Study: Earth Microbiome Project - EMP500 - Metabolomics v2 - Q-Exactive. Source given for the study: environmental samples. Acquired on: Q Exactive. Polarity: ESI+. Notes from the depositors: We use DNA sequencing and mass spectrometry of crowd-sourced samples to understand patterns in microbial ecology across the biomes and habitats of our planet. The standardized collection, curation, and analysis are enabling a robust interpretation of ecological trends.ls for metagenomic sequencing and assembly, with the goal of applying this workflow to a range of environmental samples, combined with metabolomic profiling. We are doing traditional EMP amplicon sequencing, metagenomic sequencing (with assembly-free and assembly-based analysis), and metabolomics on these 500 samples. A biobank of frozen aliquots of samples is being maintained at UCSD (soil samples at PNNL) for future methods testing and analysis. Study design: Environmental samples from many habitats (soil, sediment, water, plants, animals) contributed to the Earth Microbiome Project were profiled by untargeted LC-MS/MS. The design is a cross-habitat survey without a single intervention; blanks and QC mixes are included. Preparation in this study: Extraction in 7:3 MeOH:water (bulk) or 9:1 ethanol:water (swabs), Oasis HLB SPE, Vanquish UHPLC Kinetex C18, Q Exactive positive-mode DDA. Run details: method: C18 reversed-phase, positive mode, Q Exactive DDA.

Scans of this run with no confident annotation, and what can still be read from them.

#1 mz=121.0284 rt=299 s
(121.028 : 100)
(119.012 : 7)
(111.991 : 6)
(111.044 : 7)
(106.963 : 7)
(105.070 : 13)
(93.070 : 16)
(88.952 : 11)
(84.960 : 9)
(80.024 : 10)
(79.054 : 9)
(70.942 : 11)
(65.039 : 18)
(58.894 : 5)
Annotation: Tentatively Salicylic acid, O=C(O)c1ccccc1O or a related isomer (C7H6O3, [M+H-H2O]+).

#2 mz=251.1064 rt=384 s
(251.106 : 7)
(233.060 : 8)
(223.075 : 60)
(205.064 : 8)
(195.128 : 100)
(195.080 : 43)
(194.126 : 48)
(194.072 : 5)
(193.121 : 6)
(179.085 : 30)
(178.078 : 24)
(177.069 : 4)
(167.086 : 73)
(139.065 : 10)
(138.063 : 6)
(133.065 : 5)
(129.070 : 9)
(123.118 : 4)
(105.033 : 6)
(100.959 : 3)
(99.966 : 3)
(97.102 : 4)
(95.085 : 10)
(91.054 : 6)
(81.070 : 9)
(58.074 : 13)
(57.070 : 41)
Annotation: Tentative composition C17H15O2+.
Fragment ions: 251.106 precursor; 223.075 C15H11O2+; 205.064 C15H9O+; 195.080 C14H11O+; 179.085 C14H11+; 178.078 C14H10+•; 167.086 C13H11+; 133.065 C9H9O+; 129.070 C10H9+; 105.033 C7H5O+; 91.054 C7H7+; 81.070 C6H9+

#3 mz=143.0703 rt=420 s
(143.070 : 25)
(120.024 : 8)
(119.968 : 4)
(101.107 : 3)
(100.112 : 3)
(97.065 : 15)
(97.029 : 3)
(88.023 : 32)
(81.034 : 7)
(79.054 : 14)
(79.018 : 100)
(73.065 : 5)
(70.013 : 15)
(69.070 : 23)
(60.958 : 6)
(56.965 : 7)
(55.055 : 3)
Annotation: C7H11O3+; most likely C7H10O3 as [M+H]+. No structure assigned.
Fragment ions: 143.070 precursor; 97.065 C6H9O+; 81.034 C5H5O+; 79.054 C6H7+; 79.018 C5H3O+; 73.065 C4H9O+; 69.070 C5H9+

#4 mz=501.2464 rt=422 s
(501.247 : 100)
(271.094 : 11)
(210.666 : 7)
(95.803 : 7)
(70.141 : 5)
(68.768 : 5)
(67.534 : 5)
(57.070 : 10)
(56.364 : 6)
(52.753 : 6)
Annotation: Ion formula C26H38NaO8+; adduct and structure open. This scan alone may not settle the call.

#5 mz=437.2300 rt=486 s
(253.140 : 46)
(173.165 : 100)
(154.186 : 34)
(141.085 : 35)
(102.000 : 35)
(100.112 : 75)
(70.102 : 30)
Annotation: Ion formula C25H34NaO5+; adduct and structure open. This ion alone may not settle the call.

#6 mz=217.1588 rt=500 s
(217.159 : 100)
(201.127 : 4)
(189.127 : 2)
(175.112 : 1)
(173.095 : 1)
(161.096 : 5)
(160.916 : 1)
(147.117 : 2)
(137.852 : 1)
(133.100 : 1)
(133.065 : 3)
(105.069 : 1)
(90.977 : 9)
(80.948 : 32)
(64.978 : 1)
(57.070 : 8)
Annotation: Tentative composition C15H21O+. Possibly formed in the source.
